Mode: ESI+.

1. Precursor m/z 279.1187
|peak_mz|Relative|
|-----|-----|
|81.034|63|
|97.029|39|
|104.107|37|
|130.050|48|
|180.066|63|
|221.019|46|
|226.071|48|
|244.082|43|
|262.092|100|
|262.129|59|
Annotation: C10H19N2O7+; most likely C10H18N2O7 as [M+H]+. No structure assigned. Likely class: Carboxylic acids and derivatives. Confidence 0.77. RT 0.3 min.
Peaks:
262.092 = C10H16NO7+ loss of NH3
244.082 = C10H14NO6+ loss of H2O + NH3
226.071 = C10H12NO5+ loss of 2 H2O + NH3
180.066 = C9H10NO3+ loss of CH9NO4
130.050 = C5H8NO3+
104.107 = C5H14NO+
97.029 = C5H5O2+
81.034 = C5H5O+

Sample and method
Sample origin: Homo sapiens
MS platform: Q Exactive
Study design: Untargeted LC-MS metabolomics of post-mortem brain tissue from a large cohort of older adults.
Material: brain tissue
Study: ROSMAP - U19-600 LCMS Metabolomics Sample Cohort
